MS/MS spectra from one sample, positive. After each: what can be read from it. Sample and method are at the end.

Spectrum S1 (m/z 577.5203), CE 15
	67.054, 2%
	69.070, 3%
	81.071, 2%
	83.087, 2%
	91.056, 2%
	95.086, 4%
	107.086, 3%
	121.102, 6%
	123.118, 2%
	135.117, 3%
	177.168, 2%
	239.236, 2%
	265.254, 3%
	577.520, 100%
Ion formula probably C37H69O4+. Retention time: 13.5 min.
Peak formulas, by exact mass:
67.054 C5H7+
69.070 C5H9+
81.071 C6H9+
91.056 C7H7+
95.086 C7H11+
107.086 C8H11+
121.102 C9H13+
123.118 C9H15+
135.117 C10H15+
239.236 C16H31O+
265.254 C18H33O+
577.520 C37H69O4+ (precursor)

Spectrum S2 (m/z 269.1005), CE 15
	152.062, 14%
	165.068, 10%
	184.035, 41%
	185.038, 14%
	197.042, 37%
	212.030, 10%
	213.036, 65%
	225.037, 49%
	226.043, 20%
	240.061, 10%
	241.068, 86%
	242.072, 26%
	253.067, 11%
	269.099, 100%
Best structure, with high confidence: 2,4-Diethyl-thioxanthen-9-one, CCc1cc(CC)c2sc3ccccc3c(=O)c2c1 (C17H16OS, [M+H]+). A better scan would help confirm this. Retention time: 13.5 min.
Chance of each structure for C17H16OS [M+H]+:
2,4-Diethyl-thioxanthen-9-one, CCc1cc(CC)c2sc3ccccc3c(=O)c2c1: 93%
other: 7%
Peak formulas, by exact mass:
165.068 C13H9+ (C4H8OS lost)
197.042 C13H9S+ (C4H8O lost)
213.036 C13H9OS+ (C4H8 lost)
225.037 C14H9OS+ (C3H8 lost)
241.068 C15H13OS+ (C2H4 lost)
253.067 C16H13OS+ (CH4 lost)
269.099 C17H17OS+ (precursor)

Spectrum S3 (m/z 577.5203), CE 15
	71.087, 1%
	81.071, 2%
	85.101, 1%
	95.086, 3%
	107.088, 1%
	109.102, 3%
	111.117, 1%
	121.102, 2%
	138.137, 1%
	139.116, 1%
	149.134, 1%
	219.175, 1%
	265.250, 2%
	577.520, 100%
Ion formula probably C37H69O4+. Retention time: 13.5 min.
Peak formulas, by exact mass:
71.087 C5H11+
81.071 C6H9+
85.101 C6H13+
95.086 C7H11+
109.102 C8H13+
111.117 C8H15+
121.102 C9H13+
219.175 C15H23O+
265.250 C18H33O+
577.520 C37H69O4+ (precursor)

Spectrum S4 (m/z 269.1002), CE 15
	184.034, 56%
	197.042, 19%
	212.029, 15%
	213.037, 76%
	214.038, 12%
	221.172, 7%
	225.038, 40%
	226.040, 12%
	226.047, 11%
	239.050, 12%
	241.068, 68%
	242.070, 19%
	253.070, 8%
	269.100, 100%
[M+H]+ of C17H16OS; best candidate, uncertain: 2,4-Diethyl-thioxanthen-9-one, CCc1cc(CC)c2sc3ccccc3c(=O)c2c1. A better scan would help confirm this. Retention time: 13.5 min.
Chance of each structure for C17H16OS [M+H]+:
2,4-Diethyl-thioxanthen-9-one, CCc1cc(CC)c2sc3ccccc3c(=O)c2c1: 50%
2,3-diethylthioxanthen-9-one, CCc1cc2sc3ccccc3c(=O)c2cc1CC: 4%
other: 46%
Peak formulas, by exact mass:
197.042 C13H9S+ (C4H8O lost)
213.037 C13H9OS+ (C4H8 lost)
225.038 C14H9OS+ (C3H8 lost)
239.050 C15H11OS+ (C2H6 lost)
241.068 C15H13OS+ (C2H4 lost)
253.070 C16H13OS+ (CH4 lost)
269.100 C17H17OS+ (precursor)

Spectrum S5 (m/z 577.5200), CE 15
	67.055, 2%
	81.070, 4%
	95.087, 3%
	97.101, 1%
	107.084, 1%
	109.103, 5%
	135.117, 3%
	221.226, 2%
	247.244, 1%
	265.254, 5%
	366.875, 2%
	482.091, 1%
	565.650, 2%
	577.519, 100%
Ion formula probably C37H69O4+. Retention time: 13.5 min.
Peak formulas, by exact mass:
67.055 C5H7+
81.070 C6H9+
95.087 C7H11+
97.101 C7H13+
107.084 C8H11+
109.103 C8H13+
135.117 C10H15+
221.226 C16H29+
247.244 C18H31+
265.254 C18H33O+
577.519 C37H69O4+ (precursor)

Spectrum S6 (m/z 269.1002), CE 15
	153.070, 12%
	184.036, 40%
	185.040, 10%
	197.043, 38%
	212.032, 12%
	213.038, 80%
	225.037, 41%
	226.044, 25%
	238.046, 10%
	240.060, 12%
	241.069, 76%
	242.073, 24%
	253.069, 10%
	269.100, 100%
Tentatively 2,4-Diethyl-thioxanthen-9-one, CCc1cc(CC)c2sc3ccccc3c(=O)c2c1 or a related isomer (C17H16OS, [M+H]+). A better scan would help confirm this. Retention time: 13.5 min.
Chance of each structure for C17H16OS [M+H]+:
2,4-Diethyl-thioxanthen-9-one, CCc1cc(CC)c2sc3ccccc3c(=O)c2c1: 44%
2,3-diethylthioxanthen-9-one, CCc1cc2sc3ccccc3c(=O)c2cc1CC: 4%
other: 52%
Peak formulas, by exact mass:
153.070 C12H9+ (C5H8OS lost)
197.043 C13H9S+ (C4H8O lost)
213.038 C13H9OS+ (C4H8 lost)
225.037 C14H9OS+ (C3H8 lost)
241.069 C15H13OS+ (C2H4 lost)
253.069 C16H13OS+ (CH4 lost)
269.100 C17H17OS+ (precursor)

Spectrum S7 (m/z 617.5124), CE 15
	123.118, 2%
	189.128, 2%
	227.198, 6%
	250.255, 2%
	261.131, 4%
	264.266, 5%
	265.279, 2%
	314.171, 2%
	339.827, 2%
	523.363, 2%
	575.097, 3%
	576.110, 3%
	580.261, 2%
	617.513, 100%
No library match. No confident formula. Retention time: 13.5 min.

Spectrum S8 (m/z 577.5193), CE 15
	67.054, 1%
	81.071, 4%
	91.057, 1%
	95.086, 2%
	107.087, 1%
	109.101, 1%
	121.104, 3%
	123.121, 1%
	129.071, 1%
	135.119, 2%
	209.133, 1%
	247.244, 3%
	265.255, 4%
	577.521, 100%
Ion formula probably C37H69O4+. Retention time: 13.5 min.

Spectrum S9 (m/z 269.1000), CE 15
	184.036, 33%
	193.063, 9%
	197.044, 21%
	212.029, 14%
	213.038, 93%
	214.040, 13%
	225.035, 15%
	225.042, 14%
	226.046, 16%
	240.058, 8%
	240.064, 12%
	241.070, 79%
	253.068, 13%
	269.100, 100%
Best structure, with high confidence: 2,4-Diethyl-thioxanthen-9-one, CCc1cc(CC)c2sc3ccccc3c(=O)c2c1 (C17H16OS, [M+H]+). Likely class: Benzothiophenes. A better scan would help confirm this. Retention time: 13.6 min.
Chance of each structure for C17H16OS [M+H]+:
2,4-Diethyl-thioxanthen-9-one, CCc1cc(CC)c2sc3ccccc3c(=O)c2c1: 92%
other: 8%
Peak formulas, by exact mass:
193.063 C14H9O+ (C3H8S lost)
213.038 C13H9OS+ (C4H8 lost)
225.035 C14H9OS+ (C3H8 lost)
241.070 C15H13OS+ (C2H4 lost)
253.068 C16H13OS+ (CH4 lost)
269.100 C17H17OS+ (precursor)

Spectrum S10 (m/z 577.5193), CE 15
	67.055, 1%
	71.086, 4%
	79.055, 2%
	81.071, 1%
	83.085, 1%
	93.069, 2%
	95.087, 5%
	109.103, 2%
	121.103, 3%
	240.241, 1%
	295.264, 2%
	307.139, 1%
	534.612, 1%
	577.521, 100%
Composition C37H69O4+; not identified further. A better scan would help confirm this. Retention time: 13.6 min.
Peak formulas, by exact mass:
67.055 C5H7+
71.086 C5H11+
79.055 C6H7+
81.071 C6H9+
83.085 C6H11+
93.069 C7H9+
95.087 C7H11+
295.264 C19H35O2+
577.521 C37H69O4+ (precursor)

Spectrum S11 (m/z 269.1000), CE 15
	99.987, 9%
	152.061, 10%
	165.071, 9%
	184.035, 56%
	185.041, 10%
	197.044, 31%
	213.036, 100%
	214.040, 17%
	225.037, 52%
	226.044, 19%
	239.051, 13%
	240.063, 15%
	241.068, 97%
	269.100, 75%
Best structure, with high confidence: 2,4-Diethyl-thioxanthen-9-one, CCc1cc(CC)c2sc3ccccc3c(=O)c2c1 (C17H16OS, [M+H]+). A better scan would help confirm this. Retention time: 13.6 min.
Chance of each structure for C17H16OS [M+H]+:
2,4-Diethyl-thioxanthen-9-one, CCc1cc(CC)c2sc3ccccc3c(=O)c2c1: 93%
other: 7%
Peak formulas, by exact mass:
185.041 C12H9S+ (C5H8O lost)
213.036 C13H9OS+ (C4H8 lost)
225.037 C14H9OS+ (C3H8 lost)
239.051 C15H11OS+ (C2H6 lost)
241.068 C15H13OS+ (C2H4 lost)
269.100 C17H17OS+ (precursor)

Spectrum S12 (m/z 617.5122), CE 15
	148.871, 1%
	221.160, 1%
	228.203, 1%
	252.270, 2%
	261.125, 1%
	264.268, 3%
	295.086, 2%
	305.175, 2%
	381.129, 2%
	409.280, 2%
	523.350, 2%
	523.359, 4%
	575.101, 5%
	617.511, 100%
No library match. No confident formula. Retention time: 13.6 min.

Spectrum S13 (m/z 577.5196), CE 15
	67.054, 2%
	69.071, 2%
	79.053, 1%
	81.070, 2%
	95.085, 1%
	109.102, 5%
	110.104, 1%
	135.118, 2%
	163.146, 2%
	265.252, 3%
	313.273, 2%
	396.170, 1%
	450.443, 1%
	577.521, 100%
Ion formula probably C37H69O4+. Retention time: 13.6 min.
Peak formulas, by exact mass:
67.054 C5H7+
69.071 C5H9+
79.053 C6H7+
81.070 C6H9+
95.085 C7H11+
109.102 C8H13+
163.146 C12H19+
265.252 C18H33O+
313.273 C19H37O3+
577.521 C37H69O4+ (precursor)

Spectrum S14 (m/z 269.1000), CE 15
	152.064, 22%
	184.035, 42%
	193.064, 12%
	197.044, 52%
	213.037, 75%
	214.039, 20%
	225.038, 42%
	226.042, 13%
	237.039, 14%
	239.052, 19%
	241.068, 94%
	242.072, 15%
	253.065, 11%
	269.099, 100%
Best structure, with high confidence: 2,4-Diethyl-thioxanthen-9-one, CCc1cc(CC)c2sc3ccccc3c(=O)c2c1 (C17H16OS, [M+H]+). Likely class: Benzothiophenes. A better scan would help confirm this. Retention time: 13.6 min.
Chance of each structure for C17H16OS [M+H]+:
2,4-Diethyl-thioxanthen-9-one, CCc1cc(CC)c2sc3ccccc3c(=O)c2c1: 92%
other: 8%
Peak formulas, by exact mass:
193.064 C14H9O+ (C3H8S lost)
213.037 C13H9OS+ (C4H8 lost)
225.038 C14H9OS+ (C3H8 lost)
239.052 C15H11OS+ (C2H6 lost)
241.068 C15H13OS+ (C2H4 lost)
253.065 C16H13OS+ (CH4 lost)
269.099 C17H17OS+ (precursor)

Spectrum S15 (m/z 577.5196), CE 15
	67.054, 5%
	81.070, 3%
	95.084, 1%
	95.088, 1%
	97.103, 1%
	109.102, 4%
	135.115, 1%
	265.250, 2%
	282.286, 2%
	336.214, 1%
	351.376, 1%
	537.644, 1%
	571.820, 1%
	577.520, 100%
Composition C37H69O4+; not identified further. A better scan would help confirm this. Retention time: 13.6 min.

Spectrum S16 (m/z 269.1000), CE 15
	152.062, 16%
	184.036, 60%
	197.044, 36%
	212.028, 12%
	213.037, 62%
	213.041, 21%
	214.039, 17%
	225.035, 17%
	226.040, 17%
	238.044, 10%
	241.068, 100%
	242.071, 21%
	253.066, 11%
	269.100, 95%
Best structure, with high confidence: 2,4-Diethyl-thioxanthen-9-one, CCc1cc(CC)c2sc3ccccc3c(=O)c2c1 (C17H16OS, [M+H]+). Likely class: Benzothiophenes. A better scan would help confirm this. Retention time: 13.6 min.
Chance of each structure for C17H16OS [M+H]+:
2,4-Diethyl-thioxanthen-9-one, CCc1cc(CC)c2sc3ccccc3c(=O)c2c1: 93%
other: 7%
Peak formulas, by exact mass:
213.037 C13H9OS+ (C4H8 lost)
225.035 C14H9OS+ (C3H8 lost)
241.068 C15H13OS+ (C2H4 lost)
253.066 C16H13OS+ (CH4 lost)
269.100 C17H17OS+ (precursor)

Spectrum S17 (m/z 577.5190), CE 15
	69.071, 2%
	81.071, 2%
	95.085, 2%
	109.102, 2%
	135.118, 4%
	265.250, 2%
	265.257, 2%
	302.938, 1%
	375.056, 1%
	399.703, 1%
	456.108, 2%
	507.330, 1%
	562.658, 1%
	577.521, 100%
Ion formula probably C37H69O4+. A better scan would help confirm this. Retention time: 13.6 min.

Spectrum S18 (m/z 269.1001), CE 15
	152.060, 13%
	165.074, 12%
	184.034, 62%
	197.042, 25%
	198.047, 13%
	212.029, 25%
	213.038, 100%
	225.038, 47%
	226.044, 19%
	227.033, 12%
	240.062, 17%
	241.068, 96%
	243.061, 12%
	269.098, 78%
Best structure, with high confidence: 2,4-Diethyl-thioxanthen-9-one, CCc1cc(CC)c2sc3ccccc3c(=O)c2c1 (C17H16OS, [M+H]+). A better scan would help confirm this. Retention time: 13.6 min.
Chance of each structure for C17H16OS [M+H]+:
2,4-Diethyl-thioxanthen-9-one, CCc1cc(CC)c2sc3ccccc3c(=O)c2c1: 93%
other: 7%
Peak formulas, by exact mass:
165.074 C10H13S+ (C7H4O lost)
197.042 C13H9S+ (C4H8O lost)
213.038 C13H9OS+ (C4H8 lost)
225.038 C14H9OS+ (C3H8 lost)
241.068 C15H13OS+ (C2H4 lost)
269.098 C17H17OS+ (precursor)

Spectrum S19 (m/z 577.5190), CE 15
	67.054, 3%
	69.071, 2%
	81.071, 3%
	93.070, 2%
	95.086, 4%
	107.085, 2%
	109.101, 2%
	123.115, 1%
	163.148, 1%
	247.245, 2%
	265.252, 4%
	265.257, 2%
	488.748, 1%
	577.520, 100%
Ion formula probably C37H69O4+. Retention time: 13.7 min.
Peak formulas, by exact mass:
67.054 C5H7+
69.071 C5H9+
81.071 C6H9+
93.070 C7H9+
95.086 C7H11+
107.085 C8H11+
109.101 C8H13+
123.115 C9H15+
163.148 C12H19+
265.252 C18H33O+
577.520 C37H69O4+ (precursor)

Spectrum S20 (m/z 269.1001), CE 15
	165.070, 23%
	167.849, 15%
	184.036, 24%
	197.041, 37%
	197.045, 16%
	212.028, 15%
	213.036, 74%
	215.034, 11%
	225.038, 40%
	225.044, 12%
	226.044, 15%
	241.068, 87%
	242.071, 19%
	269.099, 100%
[M+H]+ of C17H16OS; best candidate, uncertain: 2,4-Diethyl-thioxanthen-9-one, CCc1cc(CC)c2sc3ccccc3c(=O)c2c1. A better scan would help confirm this. Retention time: 13.7 min.
Chance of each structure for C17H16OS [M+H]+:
2,4-Diethyl-thioxanthen-9-one, CCc1cc(CC)c2sc3ccccc3c(=O)c2c1: 50%
2,3-diethylthioxanthen-9-one, CCc1cc2sc3ccccc3c(=O)c2cc1CC: 4%
other: 46%
Peak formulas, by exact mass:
165.070 C13H9+ (C4H8OS lost)
197.041 C13H9S+ (C4H8O lost)
213.036 C13H9OS+ (C4H8 lost)
225.038 C14H9OS+ (C3H8 lost)
241.068 C15H13OS+ (C2H4 lost)
269.099 C17H17OS+ (precursor)

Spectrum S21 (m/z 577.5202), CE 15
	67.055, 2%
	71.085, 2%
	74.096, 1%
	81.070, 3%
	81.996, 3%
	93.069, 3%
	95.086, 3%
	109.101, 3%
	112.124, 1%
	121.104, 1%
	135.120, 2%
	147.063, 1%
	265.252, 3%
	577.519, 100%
Ion formula probably C37H69O4+. A better scan would help confirm this. Retention time: 13.7 min.
Peak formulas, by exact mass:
67.055 C5H7+
71.085 C5H11+
81.070 C6H9+
93.069 C7H9+
95.086 C7H11+
109.101 C8H13+
147.063 C6H11O4+
265.252 C18H33O+
577.519 C37H69O4+ (precursor)

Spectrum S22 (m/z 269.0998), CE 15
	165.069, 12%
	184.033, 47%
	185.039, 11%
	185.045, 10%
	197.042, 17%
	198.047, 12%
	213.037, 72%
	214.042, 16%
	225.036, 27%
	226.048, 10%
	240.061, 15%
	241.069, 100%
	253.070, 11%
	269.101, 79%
Best structure, with high confidence: 2,4-Diethyl-thioxanthen-9-one, CCc1cc(CC)c2sc3ccccc3c(=O)c2c1 (C17H16OS, [M+H]+). A better scan would help confirm this. Retention time: 13.7 min.
Chance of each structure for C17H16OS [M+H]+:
2,4-Diethyl-thioxanthen-9-one, CCc1cc(CC)c2sc3ccccc3c(=O)c2c1: 93%
other: 7%
Peak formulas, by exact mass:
165.069 C13H9+ (C4H8OS lost)
197.042 C13H9S+ (C4H8O lost)
213.037 C13H9OS+ (C4H8 lost)
225.036 C14H9OS+ (C3H8 lost)
241.069 C15H13OS+ (C2H4 lost)
253.070 C16H13OS+ (CH4 lost)
269.101 C17H17OS+ (precursor)

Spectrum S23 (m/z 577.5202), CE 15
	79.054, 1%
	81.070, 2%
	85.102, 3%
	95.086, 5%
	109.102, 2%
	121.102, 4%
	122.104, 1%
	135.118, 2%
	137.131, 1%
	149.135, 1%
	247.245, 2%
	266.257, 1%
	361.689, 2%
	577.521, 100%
Ion formula probably C37H69O4+. Retention time: 13.7 min.
Peak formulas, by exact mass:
79.054 C6H7+
81.070 C6H9+
85.102 C6H13+
95.086 C7H11+
109.102 C8H13+
121.102 C9H13+
135.118 C10H15+
137.131 C10H17+
577.521 C37H69O4+ (precursor)

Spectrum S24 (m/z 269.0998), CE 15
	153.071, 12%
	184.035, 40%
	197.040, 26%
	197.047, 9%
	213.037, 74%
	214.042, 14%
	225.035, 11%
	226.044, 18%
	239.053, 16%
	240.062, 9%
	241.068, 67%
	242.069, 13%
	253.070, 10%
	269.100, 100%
[M+H]+ of C17H16OS, probably 2,4-Diethyl-thioxanthen-9-one, CCc1cc(CC)c2sc3ccccc3c(=O)c2c1. A better scan would help confirm this. Retention time: 13.7 min.
Chance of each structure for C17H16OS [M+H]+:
2,4-Diethyl-thioxanthen-9-one, CCc1cc(CC)c2sc3ccccc3c(=O)c2c1: 74%
other: 26%
Peak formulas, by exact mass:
153.071 C9H13S+ (C8H4O lost)
197.040 C13H9S+ (C4H8O lost)
213.037 C13H9OS+ (C4H8 lost)
225.035 C14H9OS+ (C3H8 lost)
239.053 C15H11OS+ (C2H6 lost)
241.068 C15H13OS+ (C2H4 lost)
253.070 C16H13OS+ (CH4 lost)
269.100 C17H17OS+ (precursor)

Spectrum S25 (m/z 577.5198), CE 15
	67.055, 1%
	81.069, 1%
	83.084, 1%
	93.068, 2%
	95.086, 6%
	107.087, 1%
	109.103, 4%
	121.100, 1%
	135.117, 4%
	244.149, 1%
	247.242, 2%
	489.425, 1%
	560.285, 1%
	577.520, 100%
Ion formula probably C37H69O4+. Retention time: 13.7 min.
Peak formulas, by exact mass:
67.055 C5H7+
81.069 C6H9+
83.084 C6H11+
93.068 C7H9+
95.086 C7H11+
121.100 C9H13+
135.117 C10H15+
247.242 C18H31+
489.425 C32H57O3+ (C5H12O lost)
577.520 C37H69O4+ (precursor)

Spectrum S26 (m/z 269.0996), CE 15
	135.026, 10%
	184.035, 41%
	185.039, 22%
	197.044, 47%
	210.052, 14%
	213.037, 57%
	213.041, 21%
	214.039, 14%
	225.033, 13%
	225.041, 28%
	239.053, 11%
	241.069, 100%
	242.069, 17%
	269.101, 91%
Best structure, with high confidence: 2,4-Diethyl-thioxanthen-9-one, CCc1cc(CC)c2sc3ccccc3c(=O)c2c1 (C17H16OS, [M+H]+). Likely class: Benzothiophenes. A better scan would help confirm this. Retention time: 13.7 min.
Chance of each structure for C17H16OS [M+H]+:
2,4-Diethyl-thioxanthen-9-one, CCc1cc(CC)c2sc3ccccc3c(=O)c2c1: 93%
other: 7%
Peak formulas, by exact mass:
135.026 C8H7S+ (C9H10O lost)
213.037 C13H9OS+ (C4H8 lost)
225.033 C14H9OS+ (C3H8 lost)
239.053 C15H11OS+ (C2H6 lost)
241.069 C15H13OS+ (C2H4 lost)
269.101 C17H17OS+ (precursor)

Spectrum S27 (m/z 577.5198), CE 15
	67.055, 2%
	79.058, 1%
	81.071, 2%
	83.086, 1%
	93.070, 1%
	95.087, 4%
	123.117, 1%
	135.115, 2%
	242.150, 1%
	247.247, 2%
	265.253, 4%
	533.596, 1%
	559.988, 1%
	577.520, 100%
Ion formula probably C37H69O4+. Retention time: 13.7 min.
Peak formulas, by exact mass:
67.055 C5H7+
81.071 C6H9+
83.086 C6H11+
93.070 C7H9+
95.087 C7H11+
123.117 C9H15+
135.115 C10H15+
265.253 C18H33O+
577.520 C37H69O4+ (precursor)

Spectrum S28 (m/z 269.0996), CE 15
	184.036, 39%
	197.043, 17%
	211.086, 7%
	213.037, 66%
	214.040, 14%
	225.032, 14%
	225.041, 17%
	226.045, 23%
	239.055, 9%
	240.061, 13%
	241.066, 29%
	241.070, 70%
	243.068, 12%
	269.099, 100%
Ion formula probably C17H17OS+. A better scan would help confirm this. Retention time: 13.7 min.

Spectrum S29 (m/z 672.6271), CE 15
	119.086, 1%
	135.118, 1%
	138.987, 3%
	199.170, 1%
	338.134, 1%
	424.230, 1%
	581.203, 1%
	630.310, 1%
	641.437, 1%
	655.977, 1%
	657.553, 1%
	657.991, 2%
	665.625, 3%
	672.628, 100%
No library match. No confident formula. Retention time: 13.7 min.

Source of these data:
Instrument: Waters SYNAPT G2-S
